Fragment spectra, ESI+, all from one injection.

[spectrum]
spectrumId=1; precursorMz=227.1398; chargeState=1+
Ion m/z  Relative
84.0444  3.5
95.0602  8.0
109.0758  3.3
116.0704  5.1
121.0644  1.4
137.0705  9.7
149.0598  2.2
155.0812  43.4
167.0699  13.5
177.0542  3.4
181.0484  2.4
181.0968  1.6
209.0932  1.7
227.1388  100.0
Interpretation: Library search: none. No formula scored well. Small ions: 155.0812 C7H11N2O2+, 137.0705 C7H9N2O+, 116.0704 C5H10NO2+, 109.0758 C6H9N2+, 95.0602 C5H7N2+, 84.0444 C4H6NO+. tR 0.5 min.

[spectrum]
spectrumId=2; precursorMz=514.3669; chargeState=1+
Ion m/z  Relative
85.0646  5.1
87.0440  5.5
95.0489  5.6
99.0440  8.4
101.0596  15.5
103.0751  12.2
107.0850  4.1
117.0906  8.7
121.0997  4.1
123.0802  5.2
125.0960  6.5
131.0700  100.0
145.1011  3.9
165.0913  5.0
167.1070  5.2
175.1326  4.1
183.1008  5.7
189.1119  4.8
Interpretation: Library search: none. No formula scored well. Small ions: 131.0700 C6H11O3+, 125.0960 C8H13O+, 123.0802 C8H11O+, 117.0906 C6H13O2+, 103.0751 C5H11O2+, 101.0596 C5H9O2+, 99.0440 C5H7O2+, 95.0489 C6H7O+, 87.0440 C4H7O2+, 85.0646 C5H9O+. tR 4.4 min.

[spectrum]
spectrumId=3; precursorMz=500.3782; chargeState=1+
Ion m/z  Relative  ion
83.0494  8.1  C5H7O+
83.0855  11.5  C6H11+
87.0442  10.8  C4H7O2+
87.0803  15.7  C5H11O+
89.0596  100.0  C4H9O2+
93.0698  6.7  C7H9+
99.0437  12.8  C5H7O2+
101.0595  12.7  C5H9O2+
101.0959  43.8  C6H13O+
103.0752  30.6  C5H11O2+
107.0853  10.1  C8H11+
125.0957  13.0  C8H13O+
131.1064  9.3  C7H15O2+
133.0855  9.9  C6H13O3+
145.1223  26.3  C8H17O2+
159.1378  25.8  C9H19O2+
165.0906  6.6  C10H13O2+
203.1643  17.5  C11H23O3+
Interpretation: Ion C24H54NO9+, likely [M+NH4]+ of C24H50O9; structure open. Confidence 0.89. tR 4.8 min.

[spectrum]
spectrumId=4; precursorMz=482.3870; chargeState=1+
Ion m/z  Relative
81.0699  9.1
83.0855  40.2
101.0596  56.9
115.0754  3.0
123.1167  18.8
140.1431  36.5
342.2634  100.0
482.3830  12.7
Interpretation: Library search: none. No formula scored well. Small ions: 140.1431 C9H18N+, 123.1167 C9H15+, 101.0596 C5H9O2+, 83.0855 C6H11+, 81.0699 C6H9+. tR 4.9 min.

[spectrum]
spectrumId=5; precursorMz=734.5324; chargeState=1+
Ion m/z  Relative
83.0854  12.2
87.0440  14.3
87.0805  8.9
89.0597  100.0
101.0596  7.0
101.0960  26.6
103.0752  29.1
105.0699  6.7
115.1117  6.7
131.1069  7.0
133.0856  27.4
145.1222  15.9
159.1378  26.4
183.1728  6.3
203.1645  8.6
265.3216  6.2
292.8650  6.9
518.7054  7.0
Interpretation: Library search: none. Candidate ion formulas, none certain: C39H77NO9P+ 0.76. If right, neutral C39H76NO9P, [M+H]+. Under C39H77NO9P+: assigned ions: 203.1645 C11H23O3+, 159.1378 C9H19O2+, 145.1222 C8H17O2+, 131.1069 C7H15O2+, 115.1117 C7H15O+, 105.0699 C8H9+, 103.0752 C5H11O2+, 101.0960 C6H13O+, 101.0596 C5H9O2+, 87.0805 C5H11O+, 87.0440 C4H7O2+, 83.0854 C6H11+. tR 5.0 min.

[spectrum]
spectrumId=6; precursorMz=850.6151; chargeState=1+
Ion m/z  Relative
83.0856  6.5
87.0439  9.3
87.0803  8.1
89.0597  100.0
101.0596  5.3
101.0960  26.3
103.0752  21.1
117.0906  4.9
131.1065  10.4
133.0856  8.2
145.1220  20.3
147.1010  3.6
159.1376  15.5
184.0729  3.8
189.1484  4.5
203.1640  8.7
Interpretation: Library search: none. No formula scored well. Small ions: 159.1376 C9H19O2+, 145.1220 C8H17O2+, 133.0856 C6H13O3+, 131.1065 C7H15O2+, 103.0752 C5H11O2+, 101.0960 C6H13O+, 101.0596 C5H9O2+, 89.0597 C4H9O2+, 87.0803 C5H11O+, 87.0439 C4H7O2+, 83.0856 C6H11+. Possible markers: 89.0597 (polyethylene glycol unit). tR 5.5 min.

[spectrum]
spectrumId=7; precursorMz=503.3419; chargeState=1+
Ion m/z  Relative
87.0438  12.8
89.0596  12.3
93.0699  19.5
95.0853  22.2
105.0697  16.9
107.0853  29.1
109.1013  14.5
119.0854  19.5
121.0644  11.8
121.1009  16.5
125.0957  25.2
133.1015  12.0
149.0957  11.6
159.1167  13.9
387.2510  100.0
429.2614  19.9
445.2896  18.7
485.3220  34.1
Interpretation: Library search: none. No formula scored well. Small ions: 159.1167 C12H15+, 149.0957 C10H13O+, 125.0957 C8H13O+, 121.1009 C9H13+, 121.0644 C8H9O+, 119.0854 C9H11+, 109.1013 C8H13+, 107.0853 C8H11+, 105.0697 C8H9+, 95.0853 C7H11+, 93.0699 C7H9+, 89.0596 C4H9O2+, 87.0438 C4H7O2+. tR 5.7 min.

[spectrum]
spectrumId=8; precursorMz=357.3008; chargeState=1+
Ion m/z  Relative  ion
79.0543  4.4  C6H7+
81.0699  13.8  C6H9+
83.0855  11.3  C6H11+
85.1011  3.9
93.0698  8.7  C7H9+
95.0854  16.1  C7H11+
97.0648  4.0  C6H9O+
97.1011  9.6  C7H13+
107.0855  8.1  C8H11+
109.1010  11.4  C8H13+
121.1010  19.2  C9H13+
123.1167  4.6  C9H15+
135.1166  16.8  C10H15+
149.1323  7.6  C11H17+
247.2419  11.6  C18H31+
265.2523  10.7  C18H33O+ (loss of C3H8O3)
296.2945  100.0
339.2891  8.2  C21H39O3+ (loss of H2O)
Interpretation: Composition C21H41O4+; not identified further. Confidence 1.00. tR 6.0 min.

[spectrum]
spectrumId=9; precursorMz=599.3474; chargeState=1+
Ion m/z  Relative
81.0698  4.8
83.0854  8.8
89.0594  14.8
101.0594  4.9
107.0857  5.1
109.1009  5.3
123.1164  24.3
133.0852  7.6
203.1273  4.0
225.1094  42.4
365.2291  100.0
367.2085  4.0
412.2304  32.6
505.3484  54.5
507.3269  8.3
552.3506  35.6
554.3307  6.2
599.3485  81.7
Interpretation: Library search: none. No formula scored well. Small ions: 123.1164 C9H15+, 109.1009 C8H13+, 107.0857 C8H11+, 89.0594 C4H9O2+, 83.0854 C6H11+. tR 6.1 min.

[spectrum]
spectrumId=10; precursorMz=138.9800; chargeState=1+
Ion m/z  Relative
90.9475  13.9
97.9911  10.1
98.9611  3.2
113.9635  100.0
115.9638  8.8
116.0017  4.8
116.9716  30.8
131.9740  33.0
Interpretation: Likely inorganic or metal-containing ion. Confidence 0.80. tR 9.8 min.

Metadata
Study organism: Homo sapiens
Acquired on: Q Exactive
Run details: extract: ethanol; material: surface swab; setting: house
Project: Homechem LCMS data
Keywords: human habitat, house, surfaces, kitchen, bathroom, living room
